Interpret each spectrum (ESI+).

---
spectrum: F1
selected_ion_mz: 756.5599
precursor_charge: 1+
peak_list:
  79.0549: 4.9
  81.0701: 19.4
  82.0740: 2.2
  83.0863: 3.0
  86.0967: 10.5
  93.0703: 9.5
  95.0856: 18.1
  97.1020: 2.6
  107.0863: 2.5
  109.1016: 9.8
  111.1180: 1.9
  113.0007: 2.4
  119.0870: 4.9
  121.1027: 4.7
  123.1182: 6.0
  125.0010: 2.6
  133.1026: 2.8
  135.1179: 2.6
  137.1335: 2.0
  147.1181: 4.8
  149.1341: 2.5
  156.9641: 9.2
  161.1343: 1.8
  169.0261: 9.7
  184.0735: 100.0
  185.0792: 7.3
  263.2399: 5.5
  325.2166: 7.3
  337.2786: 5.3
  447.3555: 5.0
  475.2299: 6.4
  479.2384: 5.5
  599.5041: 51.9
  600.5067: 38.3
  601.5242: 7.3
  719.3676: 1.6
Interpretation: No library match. Formula: undetermined. Small ions: 109.1016 C8H13+, 95.0856 C7H11+, 93.0703 C7H9+, 86.0967 C5H12N+, 81.0701 C6H9+. Retention 6.6 min.

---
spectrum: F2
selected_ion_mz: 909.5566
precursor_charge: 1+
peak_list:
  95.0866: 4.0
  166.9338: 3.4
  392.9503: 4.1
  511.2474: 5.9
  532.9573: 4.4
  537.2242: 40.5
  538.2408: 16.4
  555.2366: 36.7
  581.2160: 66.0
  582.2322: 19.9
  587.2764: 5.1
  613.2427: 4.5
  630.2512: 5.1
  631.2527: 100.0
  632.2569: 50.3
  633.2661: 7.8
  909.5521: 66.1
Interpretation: Tentative composition C55H74N4NaO6+. This ion alone may not settle the call. Retention 6.6 min.
Assigned peaks: 538.2408 C37H32NO3+ | 581.2160 C34H30N4NaO4+ | 613.2427 C35H34N4NaO5+ | 633.2661 C35H38N4NaO6+ | 909.5521 C55H74N4NaO6+ (precursor)

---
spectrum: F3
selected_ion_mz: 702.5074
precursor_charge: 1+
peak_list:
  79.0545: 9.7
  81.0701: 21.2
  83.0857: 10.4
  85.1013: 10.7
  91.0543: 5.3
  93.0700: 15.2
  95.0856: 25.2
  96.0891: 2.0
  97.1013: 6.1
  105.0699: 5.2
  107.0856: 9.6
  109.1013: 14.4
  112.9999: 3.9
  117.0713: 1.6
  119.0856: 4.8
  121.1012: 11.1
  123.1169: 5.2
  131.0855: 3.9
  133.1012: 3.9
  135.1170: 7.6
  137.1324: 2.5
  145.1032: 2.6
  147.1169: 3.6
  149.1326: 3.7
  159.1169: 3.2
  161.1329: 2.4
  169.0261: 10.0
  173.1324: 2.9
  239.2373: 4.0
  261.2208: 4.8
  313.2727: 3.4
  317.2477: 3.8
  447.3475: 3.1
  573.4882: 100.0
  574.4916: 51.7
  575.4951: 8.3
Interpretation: Tentative composition C38H73NO8P+. Retention 6.6 min.
Assigned peaks: 79.0545 C6H7+ | 81.0701 C6H9+ | 83.0857 C6H11+ | 85.1013 C6H13+ | 91.0543 C7H7+ | 93.0700 C7H9+ | 95.0856 C7H11+ | 97.1013 C7H13+ | 105.0699 C8H9+ | 107.0856 C8H11+ | 109.1013 C8H13+ | 119.0856 C9H11+ | 121.1012 C9H13+ | 123.1169 C9H15+ | 135.1170 C10H15+ | 169.0261 C4H10O5P+ | 239.2373 C16H31O+ | 261.2208 C18H29O+ | 573.4882 C37H65O4+
Candidates for C38H69O8P [M+NH4]+, with the chance of each: CCC=CCC=CCC=CCCCCCCCC(=O)OC(COC(=O)CCCCCCCCCCCCCCC)COP(=O)(O)OC 13% | none of these 87%

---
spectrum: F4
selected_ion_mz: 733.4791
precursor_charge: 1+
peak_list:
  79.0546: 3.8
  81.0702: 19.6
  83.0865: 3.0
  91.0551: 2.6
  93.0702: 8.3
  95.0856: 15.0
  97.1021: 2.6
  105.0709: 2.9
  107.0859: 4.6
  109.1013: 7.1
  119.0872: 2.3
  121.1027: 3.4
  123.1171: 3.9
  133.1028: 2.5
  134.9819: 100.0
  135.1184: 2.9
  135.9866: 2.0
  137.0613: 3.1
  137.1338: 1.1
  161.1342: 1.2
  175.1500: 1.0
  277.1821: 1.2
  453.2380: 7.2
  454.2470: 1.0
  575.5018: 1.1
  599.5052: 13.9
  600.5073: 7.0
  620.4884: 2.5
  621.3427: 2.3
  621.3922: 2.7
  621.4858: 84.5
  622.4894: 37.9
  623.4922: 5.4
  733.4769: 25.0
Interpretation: Tentatively CCCCCC=CCC=CCCCCCCCC(=O)OCC(COP(=O)(O)OC)OC(=O)CCCCCCCC=CCC=CCCCCC or a related isomer (C40H71O8P, [M+Na]+). Retention 6.6 min.
Assigned peaks: 81.0702 C6H9+ | 93.0702 C7H9+ | 95.0856 C7H11+ | 107.0859 C8H11+ | 109.1013 C8H13+ | 134.9819 CH5NaO4P+ | 599.5052 C39H67O4+ | 733.4769 C40H71NaO8P+ (precursor)
Candidates for C40H71O8P [M+Na]+, with the chance of each: CCCCCC=CCC=CCCCCCCCC(=O)OCC(COP(=O)(O)OC)OC(=O)CCCCCCCC=CCC=CCCCCC 61% | CCC=CCC=CCC=CCCCCCCCCCC(=O)OC(COC(=O)CCCCCCCC=CCCCCCC)COP(=O)(O)OC 4% | none of these 35%

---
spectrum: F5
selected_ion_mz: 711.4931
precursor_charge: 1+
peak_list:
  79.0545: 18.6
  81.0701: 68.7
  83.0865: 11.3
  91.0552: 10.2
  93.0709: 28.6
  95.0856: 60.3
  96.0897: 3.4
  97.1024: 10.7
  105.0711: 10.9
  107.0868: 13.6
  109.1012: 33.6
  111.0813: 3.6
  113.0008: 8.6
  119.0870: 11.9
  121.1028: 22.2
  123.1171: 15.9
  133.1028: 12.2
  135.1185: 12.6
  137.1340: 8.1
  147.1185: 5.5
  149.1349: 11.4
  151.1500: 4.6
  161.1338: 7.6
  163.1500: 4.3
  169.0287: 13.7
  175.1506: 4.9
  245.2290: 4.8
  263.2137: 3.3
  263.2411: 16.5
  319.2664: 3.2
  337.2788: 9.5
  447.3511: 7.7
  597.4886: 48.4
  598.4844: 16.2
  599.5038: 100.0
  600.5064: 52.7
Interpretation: Tentatively CCCCCC=CCC=CCCCCCCCC(=O)OCC(COP(=O)(O)OC)OC(=O)CCCCCCCC=CCC=CCCCCC or a related isomer (C40H71O8P, [M+H]+). Likely class: Glycerophospholipids. Retention 6.6 min.
Assigned peaks: 79.0545 C6H7+ | 81.0701 C6H9+ | 83.0865 C6H11+ | 91.0552 C7H7+ | 93.0709 C7H9+ | 95.0856 C7H11+ | 109.1012 C8H13+ | 113.0008 CH6O4P+ | 123.1171 C9H15+ | 599.5038 C39H67O4+
Candidates for C40H71O8P [M+H]+, with the chance of each: CCCCCC=CCC=CCCCCCCCC(=O)OCC(COP(=O)(O)OC)OC(=O)CCCCCCCC=CCC=CCCCCC 55% | none of these 45%

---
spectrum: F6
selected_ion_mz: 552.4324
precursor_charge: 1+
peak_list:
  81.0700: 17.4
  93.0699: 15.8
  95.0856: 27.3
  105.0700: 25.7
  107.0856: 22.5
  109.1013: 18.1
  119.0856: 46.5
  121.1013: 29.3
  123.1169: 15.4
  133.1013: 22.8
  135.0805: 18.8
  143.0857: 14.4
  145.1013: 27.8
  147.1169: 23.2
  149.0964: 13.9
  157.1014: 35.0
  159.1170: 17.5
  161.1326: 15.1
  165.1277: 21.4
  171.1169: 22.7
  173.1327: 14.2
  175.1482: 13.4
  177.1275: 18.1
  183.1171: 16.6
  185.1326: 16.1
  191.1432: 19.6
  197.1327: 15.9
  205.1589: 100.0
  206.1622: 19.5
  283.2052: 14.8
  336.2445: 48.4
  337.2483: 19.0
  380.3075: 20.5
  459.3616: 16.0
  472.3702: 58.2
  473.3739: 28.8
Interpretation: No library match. Formula: undetermined. Small ions: 173.1327 C13H17+, 171.1169 C13H15+, 161.1326 C12H17+, 159.1170 C12H15+, 157.1014 C12H13+, 149.0964 C10H13O+, 147.1169 C11H15+, 145.1013 C11H13+, 143.0857 C11H11+, 133.1013 C10H13+, 123.1169 C9H15+, 121.1013 C9H13+, 119.0856 C9H11+, 109.1013 C8H13+, 107.0856 C8H11+, 105.0700 C8H9+, 95.0856 C7H11+, 93.0699 C7H9+, 81.0700 C6H9+. Retention 6.6 min.

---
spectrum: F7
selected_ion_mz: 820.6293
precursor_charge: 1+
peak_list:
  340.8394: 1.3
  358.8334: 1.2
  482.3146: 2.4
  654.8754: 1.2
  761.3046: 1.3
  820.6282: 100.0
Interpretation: Composition C46H87NNaO9+; not identified further. This ion alone may not settle the call. Retention 6.6 min.

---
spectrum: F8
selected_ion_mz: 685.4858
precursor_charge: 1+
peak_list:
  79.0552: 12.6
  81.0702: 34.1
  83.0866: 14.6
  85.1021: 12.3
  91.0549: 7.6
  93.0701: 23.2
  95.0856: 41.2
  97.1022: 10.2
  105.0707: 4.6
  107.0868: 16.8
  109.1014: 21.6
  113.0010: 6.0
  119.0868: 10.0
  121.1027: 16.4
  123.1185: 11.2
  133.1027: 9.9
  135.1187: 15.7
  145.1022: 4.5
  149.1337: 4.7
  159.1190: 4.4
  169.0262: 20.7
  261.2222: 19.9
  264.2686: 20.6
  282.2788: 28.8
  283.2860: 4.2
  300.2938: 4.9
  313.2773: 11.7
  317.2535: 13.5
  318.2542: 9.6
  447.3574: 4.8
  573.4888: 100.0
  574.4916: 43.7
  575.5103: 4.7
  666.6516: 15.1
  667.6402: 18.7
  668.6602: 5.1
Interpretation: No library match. Formula: undetermined. Small ions: 109.1014 C8H13+, 97.1022 C7H13+, 95.0856 C7H11+, 93.0701 C7H9+, 91.0549 C7H7+, 85.1021 C6H13+, 81.0702 C6H9+, 79.0552 C6H7+. Retention 6.6 min.

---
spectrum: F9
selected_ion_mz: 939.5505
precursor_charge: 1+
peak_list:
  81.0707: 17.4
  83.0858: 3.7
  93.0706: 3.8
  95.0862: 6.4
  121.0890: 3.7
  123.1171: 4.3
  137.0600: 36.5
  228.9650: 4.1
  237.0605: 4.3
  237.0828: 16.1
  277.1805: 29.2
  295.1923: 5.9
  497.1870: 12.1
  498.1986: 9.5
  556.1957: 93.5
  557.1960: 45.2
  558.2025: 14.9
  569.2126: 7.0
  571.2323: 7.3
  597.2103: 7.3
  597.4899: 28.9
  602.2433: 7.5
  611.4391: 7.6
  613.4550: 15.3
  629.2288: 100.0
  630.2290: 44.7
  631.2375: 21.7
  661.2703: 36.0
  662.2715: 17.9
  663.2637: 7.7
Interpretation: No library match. Formula: undetermined. Small ions: 95.0862 C7H11+, 81.0707 C6H9+. Retention 6.7 min.

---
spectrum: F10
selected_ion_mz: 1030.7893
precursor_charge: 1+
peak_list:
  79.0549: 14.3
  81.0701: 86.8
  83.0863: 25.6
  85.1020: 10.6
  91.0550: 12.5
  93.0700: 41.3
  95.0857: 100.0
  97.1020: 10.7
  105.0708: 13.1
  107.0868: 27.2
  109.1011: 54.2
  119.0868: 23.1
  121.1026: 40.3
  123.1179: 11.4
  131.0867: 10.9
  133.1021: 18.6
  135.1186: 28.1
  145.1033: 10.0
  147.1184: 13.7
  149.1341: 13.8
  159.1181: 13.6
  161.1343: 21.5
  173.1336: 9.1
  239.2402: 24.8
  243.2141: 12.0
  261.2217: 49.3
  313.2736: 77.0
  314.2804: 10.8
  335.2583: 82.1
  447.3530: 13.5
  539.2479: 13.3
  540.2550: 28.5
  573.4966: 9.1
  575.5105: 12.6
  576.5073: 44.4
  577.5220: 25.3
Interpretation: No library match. Formula: undetermined. Small ions: 173.1336 C13H17+, 133.1021 C10H13+, 109.1011 C8H13+, 105.0708 C8H9+, 97.1020 C7H13+, 95.0857 C7H11+, 93.0700 C7H9+, 91.0550 C7H7+, 85.1020 C6H13+, 83.0863 C6H11+, 81.0701 C6H9+, 79.0549 C6H7+. Retention 6.7 min.

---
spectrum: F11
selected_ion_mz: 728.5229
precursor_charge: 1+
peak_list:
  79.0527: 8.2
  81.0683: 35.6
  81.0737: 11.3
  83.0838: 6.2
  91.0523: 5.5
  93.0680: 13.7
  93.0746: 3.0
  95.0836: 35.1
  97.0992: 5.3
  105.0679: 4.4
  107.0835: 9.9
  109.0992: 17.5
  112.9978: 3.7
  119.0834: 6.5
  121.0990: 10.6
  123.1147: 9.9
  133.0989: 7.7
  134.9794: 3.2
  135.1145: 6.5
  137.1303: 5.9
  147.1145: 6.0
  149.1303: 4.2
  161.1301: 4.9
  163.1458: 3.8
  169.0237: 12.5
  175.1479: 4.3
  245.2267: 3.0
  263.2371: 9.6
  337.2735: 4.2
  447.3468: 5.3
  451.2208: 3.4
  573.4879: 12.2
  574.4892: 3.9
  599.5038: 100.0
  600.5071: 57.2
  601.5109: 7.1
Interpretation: Tentative composition C40H75NO8P+. This scan alone may not settle the call. Retention 6.7 min.

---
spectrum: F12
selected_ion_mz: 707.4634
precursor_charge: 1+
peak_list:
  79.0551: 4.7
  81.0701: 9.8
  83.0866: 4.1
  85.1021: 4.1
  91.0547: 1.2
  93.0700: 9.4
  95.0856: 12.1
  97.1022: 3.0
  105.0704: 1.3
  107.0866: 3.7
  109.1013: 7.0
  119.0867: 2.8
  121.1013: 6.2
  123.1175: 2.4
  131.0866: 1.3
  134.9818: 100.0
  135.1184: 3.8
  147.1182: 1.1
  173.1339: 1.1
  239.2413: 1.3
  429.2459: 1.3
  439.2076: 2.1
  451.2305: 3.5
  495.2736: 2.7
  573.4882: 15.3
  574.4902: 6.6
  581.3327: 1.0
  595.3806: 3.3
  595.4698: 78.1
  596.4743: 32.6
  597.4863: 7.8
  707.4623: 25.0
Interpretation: Tentative composition C38H69NaO8P+. This scan alone may not settle the call. Retention 6.7 min.
Assigned peaks: 79.0551 C6H7+ | 81.0701 C6H9+ | 85.1021 C6H13+ | 93.0700 C7H9+ | 95.0856 C7H11+ | 109.1013 C8H13+ | 121.1013 C9H13+ | 134.9818 CH5NaO4P+ | 597.4863 C37H66NaO4+ | 707.4623 C38H69NaO8P+ (precursor)
Candidates for C38H69O8P [M+Na]+, with the chance of each: CCC=CCC=CCC=CCCCCCCCC(=O)OC(COC(=O)CCCCCCCCCCCCCCC)COP(=O)(O)OC 12% | CCCC=CCC=CCCCCCCCC(=O)OC(COC(=O)CCCCCCCC=CCCCCCCCC)COP(=O)(O)OC 4% | CCC=CCC=CCC=CCCCCCCCCCC(=O)OC(COC(=O)CCCCCCCCCCCCC)COP(=O)(O)OC 4% | none of these 80%

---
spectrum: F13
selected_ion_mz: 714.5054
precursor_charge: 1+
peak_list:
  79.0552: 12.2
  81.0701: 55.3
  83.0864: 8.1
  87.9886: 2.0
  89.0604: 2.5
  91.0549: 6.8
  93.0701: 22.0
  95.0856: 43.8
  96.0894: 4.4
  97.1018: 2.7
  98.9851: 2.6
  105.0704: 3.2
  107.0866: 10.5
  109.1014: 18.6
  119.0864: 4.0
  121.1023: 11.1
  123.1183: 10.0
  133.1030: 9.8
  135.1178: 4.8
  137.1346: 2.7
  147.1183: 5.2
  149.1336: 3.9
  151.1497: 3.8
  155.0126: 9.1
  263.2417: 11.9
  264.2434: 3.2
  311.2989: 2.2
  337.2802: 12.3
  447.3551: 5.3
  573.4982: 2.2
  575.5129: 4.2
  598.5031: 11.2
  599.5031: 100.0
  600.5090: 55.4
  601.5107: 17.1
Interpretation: Tentative composition C39H73NO8P+. Retention 6.7 min.
Assigned peaks: 79.0552 C6H7+ | 81.0701 C6H9+ | 83.0864 C6H11+ | 91.0549 C7H7+ | 93.0701 C7H9+ | 95.0856 C7H11+ | 109.1014 C8H13+ | 135.1178 C10H15+ | 600.5090 C35H71NO4P+

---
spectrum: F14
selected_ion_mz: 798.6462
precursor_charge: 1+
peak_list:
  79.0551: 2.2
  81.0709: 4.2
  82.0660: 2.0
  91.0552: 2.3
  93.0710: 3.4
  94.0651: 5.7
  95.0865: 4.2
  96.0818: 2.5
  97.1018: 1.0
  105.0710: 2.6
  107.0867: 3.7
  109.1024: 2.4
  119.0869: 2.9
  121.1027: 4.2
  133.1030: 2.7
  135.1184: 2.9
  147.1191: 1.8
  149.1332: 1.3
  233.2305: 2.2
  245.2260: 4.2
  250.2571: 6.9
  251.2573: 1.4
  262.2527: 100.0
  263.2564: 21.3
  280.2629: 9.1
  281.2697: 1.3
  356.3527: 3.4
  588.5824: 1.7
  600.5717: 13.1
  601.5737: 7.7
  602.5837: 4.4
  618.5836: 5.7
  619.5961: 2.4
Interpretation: Tentatively the lipid HexCer 40:2;O3 (C46H87NO9, [M+H]+). Retention 6.7 min.
Assigned peaks: 81.0709 C6H9+ | 94.0651 C6H8N+ | 95.0865 C7H11+ | 245.2260 C18H29+ | 262.2527 C18H32N+ | 280.2629 C18H34NO+ | 600.5717 C40H74NO2+ | 602.5837 C40H76NO2+ | 618.5836 C40H76NO3+

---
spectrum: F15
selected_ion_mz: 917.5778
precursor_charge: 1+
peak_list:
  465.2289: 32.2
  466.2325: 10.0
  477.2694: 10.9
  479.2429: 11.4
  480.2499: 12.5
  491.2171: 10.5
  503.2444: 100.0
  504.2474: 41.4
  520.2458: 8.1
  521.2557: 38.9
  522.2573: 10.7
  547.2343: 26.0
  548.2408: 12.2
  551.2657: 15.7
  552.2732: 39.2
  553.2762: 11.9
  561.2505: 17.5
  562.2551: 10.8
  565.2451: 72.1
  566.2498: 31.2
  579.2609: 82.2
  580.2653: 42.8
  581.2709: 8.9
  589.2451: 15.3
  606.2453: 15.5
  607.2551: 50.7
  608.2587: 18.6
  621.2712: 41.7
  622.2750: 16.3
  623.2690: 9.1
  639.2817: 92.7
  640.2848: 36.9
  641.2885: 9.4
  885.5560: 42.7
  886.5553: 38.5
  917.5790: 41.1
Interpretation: Tentative composition C56H77N4O7+. Retention 6.7 min.
Assigned peaks: 477.2694 C24H37N4O6+ | 480.2499 C27H34N3O5+ | 491.2171 C28H31N2O6+ | 547.2343 C33H31N4O4+ | 551.2657 C33H35N4O4+ | 561.2505 C34H33N4O4+ | 562.2551 C31H36N3O7+ | 565.2451 C33H33N4O5+ | 579.2609 C34H35N4O5+ | 580.2653 C34H36N4O5+• | 589.2451 C35H33N4O5+ | 606.2453 C37H36NO7+ | 607.2551 C35H35N4O6+ | 621.2712 C36H37N4O6+ | 639.2817 C36H39N4O7+ | 885.5560 C55H73N4O6+ (CH4O lost) | 886.5553 C55H74N4O6+• | 917.5790 C56H77N4O7+ (precursor)
Candidates for C56H76N4O7 [M+H]+, with the chance of each: C=Cc1c(C)c2cc3nc(c4c5nc(cc6[nH]c(cc1[nH]2)c(C)c6CC)C(C)=C5C(=O)OC4(OC)C(=O)OC)C(CCC(=O)OCC=C(C)CCCC(C)CCCC(C)CCCC(C)C)C3C 26% | C=Cc1c2[nH]c(c1C)C=C1N=C(C(=C(O)C(=O)OC)C3=NC(=CC4=NC(=C2)C(C)=C4CC)C(C)=C3C(=O)OC)C(CCC(=O)OCC=C(C)CCCC(C)CCCC(C)CCCC(C)C)C1C 4% | none of these 70%

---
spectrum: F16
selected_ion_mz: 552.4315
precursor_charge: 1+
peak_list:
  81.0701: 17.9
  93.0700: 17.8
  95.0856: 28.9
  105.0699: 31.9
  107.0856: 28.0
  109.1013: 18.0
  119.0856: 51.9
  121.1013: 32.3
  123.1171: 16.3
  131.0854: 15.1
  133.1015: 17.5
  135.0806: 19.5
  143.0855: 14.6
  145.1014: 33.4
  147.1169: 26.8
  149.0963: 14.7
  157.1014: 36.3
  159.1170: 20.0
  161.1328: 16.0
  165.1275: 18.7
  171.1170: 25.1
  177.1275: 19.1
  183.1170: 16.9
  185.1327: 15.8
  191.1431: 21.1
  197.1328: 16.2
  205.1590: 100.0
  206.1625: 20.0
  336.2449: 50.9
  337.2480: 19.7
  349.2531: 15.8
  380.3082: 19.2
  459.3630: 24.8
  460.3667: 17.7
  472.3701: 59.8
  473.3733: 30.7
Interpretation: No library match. Formula: undetermined. Small ions: 171.1170 C13H15+, 161.1328 C12H17+, 159.1170 C12H15+, 157.1014 C12H13+, 147.1169 C11H15+, 145.1014 C11H13+, 143.0855 C11H11+, 133.1015 C10H13+, 131.0854 C10H11+, 123.1171 C9H15+, 121.1013 C9H13+, 119.0856 C9H11+, 109.1013 C8H13+, 107.0856 C8H11+, 105.0699 C8H9+, 95.0856 C7H11+, 93.0700 C7H9+, 81.0701 C6H9+. Retention 6.7 min.

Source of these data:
Organism or sample type: Zea mays
Acquired on: Q-Exactive
Preparation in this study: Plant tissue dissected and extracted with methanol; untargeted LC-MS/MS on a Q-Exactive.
Material: corn plant tissue
Treatment: untreated control
Extract: methanol
Study: Corn-Bacillus Interaction V
